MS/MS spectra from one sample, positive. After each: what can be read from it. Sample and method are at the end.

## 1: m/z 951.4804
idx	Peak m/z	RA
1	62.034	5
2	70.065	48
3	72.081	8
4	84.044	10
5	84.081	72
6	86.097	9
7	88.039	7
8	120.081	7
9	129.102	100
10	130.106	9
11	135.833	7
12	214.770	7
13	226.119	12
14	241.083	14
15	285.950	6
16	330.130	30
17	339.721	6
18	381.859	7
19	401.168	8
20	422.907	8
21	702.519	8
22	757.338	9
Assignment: Low-mass fragments fit 129.102 C6H13N2O+, 120.081 C8H10N+, 88.039 C3H6NO2+, 86.097 C5H12N+, 84.081 C5H10N+, 84.044 C4H6NO+, 72.081 C4H10N+, 70.065 C4H8N+. Commonly read as 84.081 (lysine or pipecolate immonium), 70.065 (proline immonium), though other structures fit. Eluted at 2.8 min.

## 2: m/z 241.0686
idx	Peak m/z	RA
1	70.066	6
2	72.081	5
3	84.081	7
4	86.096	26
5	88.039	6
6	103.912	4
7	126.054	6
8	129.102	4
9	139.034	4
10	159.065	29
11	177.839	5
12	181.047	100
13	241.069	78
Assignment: Mass differences fit C2H4O2 to 181.047. Low-mass fragments fit 159.065 C7H11O4+, 88.039 C3H6NO2+, 70.066 C4H8N+. Eluted at 2.8 min.

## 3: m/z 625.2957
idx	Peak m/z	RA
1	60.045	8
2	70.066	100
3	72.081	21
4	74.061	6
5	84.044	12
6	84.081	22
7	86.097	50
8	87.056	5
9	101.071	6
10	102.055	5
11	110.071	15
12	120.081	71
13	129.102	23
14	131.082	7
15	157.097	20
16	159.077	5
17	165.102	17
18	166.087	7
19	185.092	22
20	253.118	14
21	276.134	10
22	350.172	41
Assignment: [M+H]+ of C31H40N6O8; a weak lead is NC(=O)CCC(NC(=O)C(N)Cc1ccccc1)C(=O)N1CCCC1C(=O)NC(CO)C(=O)NC(Cc1ccccc1)C(=O)O or something close to it. Class: Carboxylic acids and derivatives. Eluted at 3.0 min.
Peaks: 60.045 = C2H6NO+; 70.066 = C4H8N+; 72.081 = C4H10N+; 74.061 = C3H8NO+; 84.044 = C4H6NO+; 84.081 = C5H10N+; 86.097 = C5H12N+; 87.056 = C3H7N2O+; 101.071 = C4H9N2O+; 102.055 = C4H8NO2+; 110.071 = C5H8N3+; 120.081 = C8H10N+; 129.102 = C6H13N2O+; 131.082 = C5H11N2O2+; 157.097 = C7H13N2O2+; 159.077 = C6H11N2O3+; 165.102 = C9H13N2O+; 166.087 = C9H12NO2+; 185.092 = C8H13N2O3+; 253.118 = C12H17N2O4+; 276.134 = C14H18N3O3+; 350.172 = C17H24N3O5+
Possible structures for C31H40N6O8 [M+H]+ (probability): NC(=O)CCC(NC(=O)C(N)Cc1ccccc1)C(=O)N1CCCC1C(=O)NC(CO)C(=O)NC(Cc1ccccc1)C(=O)O (0.59); something else (0.41)

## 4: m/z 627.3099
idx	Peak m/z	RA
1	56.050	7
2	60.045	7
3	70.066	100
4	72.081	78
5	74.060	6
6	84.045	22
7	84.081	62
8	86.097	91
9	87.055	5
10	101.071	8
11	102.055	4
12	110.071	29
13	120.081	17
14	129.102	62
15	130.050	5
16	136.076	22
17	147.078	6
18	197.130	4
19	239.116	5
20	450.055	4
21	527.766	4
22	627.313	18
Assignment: Ion C29H44N6NaO8+, likely [M+Na]+ of C29H44N6O8; structure open. Another ion of the same compound would help confirm this. Eluted at 2.8 min.
Peaks: 56.050 = C3H6N+; 60.045 = C2H6NO+; 70.066 = C4H8N+; 72.081 = C4H10N+; 74.060 = C3H8NO+; 84.045 = C4H6NO+; 84.081 = C5H10N+; 86.097 = C5H12N+; 87.055 = C3H7N2O+; 101.071 = C4H9N2O+; 102.055 = C4H8NO2+; 110.071 = C5H8N3+; 120.081 = C8H10N+; 129.102 = C6H13N2O+; 130.050 = C5H8NO3+; 136.076 = C8H10NO+; 147.078 = C8H12NaO+; 239.116 = C13H16N2NaO+; 627.313 = C29H44N6NaO8+ precursor

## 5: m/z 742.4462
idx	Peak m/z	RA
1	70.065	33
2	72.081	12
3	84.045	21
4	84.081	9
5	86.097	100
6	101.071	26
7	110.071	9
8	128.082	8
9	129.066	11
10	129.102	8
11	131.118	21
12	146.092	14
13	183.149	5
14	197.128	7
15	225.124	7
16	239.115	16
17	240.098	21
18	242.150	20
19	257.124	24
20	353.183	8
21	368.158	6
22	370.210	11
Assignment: Ion formula probably C38H60N7O8+. A better scan would help confirm this. Eluted at 2.9 min.
Peaks: 70.065 = C4H8N+; 72.081 = C4H10N+; 84.045 = C4H6NO+; 84.081 = C5H10N+; 86.097 = C5H12N+; 101.071 = C4H9N2O+; 110.071 = C5H8N3+; 128.082 = C5H10N3O+; 129.066 = C5H9N2O2+; 129.102 = C6H13N2O+; 131.118 = C6H15N2O+; 146.092 = C5H12N3O2+; 183.149 = C10H19N2O+; 197.128 = C10H17N2O2+; 225.124 = C11H17N2O3+; 239.115 = C10H15N4O3+; 240.098 = C10H14N3O4+; 242.150 = C11H20N3O3+; 257.124 = C10H17N4O4+; 353.183 = C16H25N4O5+; 368.158 = C15H22N5O6+; 370.210 = C16H28N5O5+

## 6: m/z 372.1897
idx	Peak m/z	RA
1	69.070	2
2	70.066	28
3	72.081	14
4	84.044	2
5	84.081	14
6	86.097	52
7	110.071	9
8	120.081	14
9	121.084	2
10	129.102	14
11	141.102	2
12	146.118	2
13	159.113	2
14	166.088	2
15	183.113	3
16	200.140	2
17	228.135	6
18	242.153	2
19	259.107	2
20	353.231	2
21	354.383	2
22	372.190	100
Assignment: [M+Na]+ of C18H27N3O4; a weak lead is Ala-Leu-Phe, CC(C)CC(NC(=O)C(C)N)C(=O)NC(Cc1ccccc1)C(=O)O or something close to it. Class: Polypeptides. Another ion of the same compound would help confirm this. Eluted at 3.0 min.
Peaks: 70.066 = C4H8N+; 72.081 = C4H10N+; 84.044 = C4H6NO+; 84.081 = C5H10N+; 86.097 = C5H12N+; 110.071 = C5H8N3+; 120.081 = C8H10N+; 129.102 = C6H13N2O+; 146.118 = C7H16NO2+; 183.113 = C9H15N2O2+; 372.190 = C18H27N3NaO4+ precursor

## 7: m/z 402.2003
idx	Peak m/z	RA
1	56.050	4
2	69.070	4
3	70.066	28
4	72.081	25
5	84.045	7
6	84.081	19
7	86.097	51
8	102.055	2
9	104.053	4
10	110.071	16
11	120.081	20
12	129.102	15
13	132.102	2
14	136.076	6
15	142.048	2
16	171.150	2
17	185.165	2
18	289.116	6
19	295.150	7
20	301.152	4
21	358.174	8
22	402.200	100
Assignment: Ion C19H29N3NaO5+, likely [M+Na]+ of C19H29N3O5; structure open. Another ion of the same compound would help confirm this. Eluted at 3.0 min.
Peaks: 56.050 = C3H6N+; 69.070 = C5H9+; 70.066 = C4H8N+; 72.081 = C4H10N+; 84.045 = C4H6NO+; 84.081 = C5H10N+; 86.097 = C5H12N+; 110.071 = C5H8N3+; 120.081 = C8H10N+; 129.102 = C6H13N2O+; 136.076 = C8H10NO+; 289.116 = C13H18N2NaO4+; 301.152 = C15H22N2NaO3+; 358.174 = C17H25N3NaO4+; 402.200 = C19H29N3NaO5+ precursor

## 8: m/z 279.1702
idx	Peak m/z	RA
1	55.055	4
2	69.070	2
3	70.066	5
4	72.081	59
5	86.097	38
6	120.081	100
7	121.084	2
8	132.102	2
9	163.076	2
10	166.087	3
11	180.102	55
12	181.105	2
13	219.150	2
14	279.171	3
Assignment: [M+H]+ of C15H22N2O3; a weak lead is COC(=O)C(Cc1ccccc1)NC(=O)C(N)C(C)C or something close to it. Class: Carboxylic acids and derivatives. Eluted at 2.8 min.
Peaks: 55.055 = C4H7+; 70.066 = C4H8N+; 72.081 = C4H10N+; 86.097 = C5H12N+; 120.081 = C8H10N+; 180.102 = C10H14NO2+; 279.171 = C15H23N2O3+ precursor
Possible structures for C15H22N2O3 [M+H]+ (probability): COC(=O)C(Cc1ccccc1)NC(=O)C(N)C(C)C (0.59); methyl 2-(2-aminopentanoylamino)-3-phenylpropanoate, CCCC(N)C(=O)NC(Cc1ccccc1)C(=O)OC (0.08); something else (0.33)

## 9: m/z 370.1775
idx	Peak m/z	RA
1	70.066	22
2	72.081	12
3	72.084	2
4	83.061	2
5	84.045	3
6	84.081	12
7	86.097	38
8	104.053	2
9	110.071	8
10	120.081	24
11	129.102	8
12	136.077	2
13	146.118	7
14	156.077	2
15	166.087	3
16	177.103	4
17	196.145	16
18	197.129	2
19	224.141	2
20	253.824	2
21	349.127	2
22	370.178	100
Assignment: Ion formula probably C20H24N3O4+. Another ion of the same compound would help confirm this. Eluted at 3.1 min.
Peaks: 70.066 = C4H8N+; 72.081 = C4H10N+; 83.061 = C4H7N2+; 84.045 = C4H6NO+; 84.081 = C5H10N+; 86.097 = C5H12N+; 110.071 = C5H8N3+; 120.081 = C8H10N+; 129.102 = C6H13N2O+; 136.077 = C8H10NO+; 146.118 = C7H16NO2+; 156.077 = C6H10N3O2+; 166.087 = C9H12NO2+; 177.103 = C10H13N2O+; 196.145 = C10H18N3O+; 197.129 = C10H17N2O2+; 370.178 = C20H24N3O4+ precursor

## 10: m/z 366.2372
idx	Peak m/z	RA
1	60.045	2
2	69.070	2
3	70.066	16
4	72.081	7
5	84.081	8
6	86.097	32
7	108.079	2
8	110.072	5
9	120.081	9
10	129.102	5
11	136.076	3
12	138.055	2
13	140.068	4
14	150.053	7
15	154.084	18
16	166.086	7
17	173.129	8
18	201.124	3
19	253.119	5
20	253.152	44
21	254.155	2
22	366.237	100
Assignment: Ion C17H33N3NaO4+, likely [M+Na]+ of C17H33N3O4; structure open. Eluted at 2.8 min.
Peaks: 60.045 = C2H6NO+; 69.070 = C5H9+; 70.066 = C4H8N+; 72.081 = C4H10N+; 84.081 = C5H10N+; 86.097 = C5H12N+; 108.079 = C5H11NNa+; 110.072 = C5H8N3+; 120.081 = C8H10N+; 129.102 = C6H13N2O+; 136.076 = C8H10NO+; 138.055 = C7H8NO2+; 140.068 = C5H11NNaO2+; 150.053 = C6H9NNaO2+; 154.084 = C6H13NNaO2+; 166.086 = C9H12NO2+; 173.129 = C8H17N2O2+; 201.124 = C9H17N2O3+; 253.152 = C11H22N2NaO3+; 366.237 = C17H33N3NaO4+ precursor

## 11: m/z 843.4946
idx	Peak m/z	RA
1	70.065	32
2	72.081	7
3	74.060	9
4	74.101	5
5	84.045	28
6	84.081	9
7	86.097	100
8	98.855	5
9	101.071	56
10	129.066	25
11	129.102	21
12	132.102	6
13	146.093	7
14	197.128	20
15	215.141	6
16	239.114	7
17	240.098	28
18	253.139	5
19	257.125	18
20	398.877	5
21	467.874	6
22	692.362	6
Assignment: Low-mass fragments fit 132.102 C6H14NO2+, 129.102 C6H13N2O+, 129.066 C5H9N2O2+, 101.071 C4H9N2O+, 86.097 C5H12N+, 84.081 C5H10N+, 84.045 C4H6NO+, 74.060 C3H8NO+, 72.081 C4H10N+, 70.065 C4H8N+. Commonly read as 86.097 (leucine or isoleucine immonium), 84.045 (glutamate or glutamine fragment), 70.065 (proline immonium), though other structures fit. Eluted at 2.9 min.

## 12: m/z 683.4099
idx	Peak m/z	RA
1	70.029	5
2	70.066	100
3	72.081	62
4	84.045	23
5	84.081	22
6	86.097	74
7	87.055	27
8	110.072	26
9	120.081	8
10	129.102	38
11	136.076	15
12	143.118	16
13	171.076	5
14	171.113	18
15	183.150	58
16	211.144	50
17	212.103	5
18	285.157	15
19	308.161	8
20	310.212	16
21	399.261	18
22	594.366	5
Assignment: Ion formula probably C31H55N8O9+. Eluted at 2.8 min.
Peaks: 70.029 = C3H4NO+; 70.066 = C4H8N+; 72.081 = C4H10N+; 84.045 = C4H6NO+; 84.081 = C5H10N+; 86.097 = C5H12N+; 87.055 = C3H7N2O+; 110.072 = C5H8N3+; 120.081 = C8H10N+; 129.102 = C6H13N2O+; 136.076 = C8H10NO+; 143.118 = C7H15N2O+; 171.076 = C7H11N2O3+; 171.113 = C8H15N2O2+; 183.150 = C10H19N2O+; 211.144 = C11H19N2O2+; 212.103 = C9H14N3O3+; 308.161 = C15H22N3O4+

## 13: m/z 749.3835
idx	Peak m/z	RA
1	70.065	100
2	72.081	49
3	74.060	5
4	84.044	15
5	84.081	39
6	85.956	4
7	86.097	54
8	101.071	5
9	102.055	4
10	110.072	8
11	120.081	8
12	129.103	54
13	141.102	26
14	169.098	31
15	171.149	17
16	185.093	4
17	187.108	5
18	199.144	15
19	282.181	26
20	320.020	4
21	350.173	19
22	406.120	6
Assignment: Ion C34H53N8O11+, likely [M+H]+ of C34H52N8O11; structure open. Class: Polypeptides. A better scan would help confirm this. Eluted at 2.8 min.
Peaks: 70.065 = C4H8N+; 72.081 = C4H10N+; 74.060 = C3H8NO+; 84.044 = C4H6NO+; 84.081 = C5H10N+; 86.097 = C5H12N+; 101.071 = C4H9N2O+; 110.072 = C5H8N3+; 120.081 = C8H10N+; 129.103 = C6H13N2O+; 141.102 = C7H13N2O+; 169.098 = C8H13N2O2+; 171.149 = C9H19N2O+; 185.093 = C8H13N2O3+; 187.108 = C8H15N2O3+; 199.144 = C10H19N2O2+; 282.181 = C14H24N3O3+

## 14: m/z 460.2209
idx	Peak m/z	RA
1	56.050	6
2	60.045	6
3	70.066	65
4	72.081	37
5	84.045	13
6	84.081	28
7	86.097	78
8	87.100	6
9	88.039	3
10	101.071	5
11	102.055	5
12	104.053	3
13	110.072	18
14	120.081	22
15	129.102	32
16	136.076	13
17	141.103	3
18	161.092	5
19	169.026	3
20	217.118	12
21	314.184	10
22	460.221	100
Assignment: Ion C25H31N3NaO4+, likely [M+Na]+ of C25H31N3O4; structure open. Eluted at 2.9 min.
Peaks: 56.050 = C3H6N+; 60.045 = C2H6NO+; 70.066 = C4H8N+; 72.081 = C4H10N+; 84.045 = C4H6NO+; 84.081 = C5H10N+; 86.097 = C5H12N+; 101.071 = C4H9N2O+; 102.055 = C4H8NO2+; 110.072 = C5H8N3+; 120.081 = C8H10N+; 129.102 = C6H13N2O+; 136.076 = C8H10NO+; 161.092 = C6H13N2O3+; 217.118 = C9H17N2O4+; 314.184 = C16H25N3NaO2+; 460.221 = C25H31N3NaO4+ precursor
Possible structures for C25H31N3O4 [M+Na]+ (probability): Dicoumaroyl Spermidine, O=C(C=Cc1ccc(O)cc1)NCCCCNCCCNC(=O)C=Cc1ccc(O)cc1 (0.14); O=C1CC(c2ccc(O)cc2)NCCCN(C(=O)C=Cc2ccc(O)cc2)CCCCN1 (0.13); Lunarine, O=C1CCC23C=CC(=O)NCCCCNCCCNC(=O)C=Cc4ccc(c2c4)OC3C1 (0.08); something else (0.65)

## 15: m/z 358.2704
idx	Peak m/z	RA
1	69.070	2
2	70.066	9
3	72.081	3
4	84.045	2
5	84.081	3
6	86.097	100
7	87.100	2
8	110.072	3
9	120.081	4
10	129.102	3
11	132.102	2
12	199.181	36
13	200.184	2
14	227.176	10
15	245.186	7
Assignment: Ion C18H36N3O4+, likely [M+H]+ of C18H35N3O4; structure open. Eluted at 3.1 min.
Peaks: 70.066 = C4H8N+; 86.097 = C5H12N+; 120.081 = C8H10N+; 199.181 = C11H23N2O+; 227.176 = C12H23N2O2+; 245.186 = C12H25N2O3+
Possible structures for C18H35N3O4 [M+H]+ (probability): Leu-leu-leu, CC(C)CC(N)C(=O)NC(CC(C)C)C(=O)NC(CC(C)C)C(=O)O (0.15); Ile-Ile-Ile, CCC(C)C(N)C(=O)NC(C(=O)NC(C(=O)O)C(C)CC)C(C)CC (0.04); something else (0.81)

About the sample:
Sample origin: Mus musculus
Acquired on: Q Exactive
This injection: material: stomach; method: reverse phase C18, positive ESI, Q Exactive; extract: methanol-water (1:1)
Title: ABX 3D Mouse Plates 1-16
Keywords: 3DMouse
Repository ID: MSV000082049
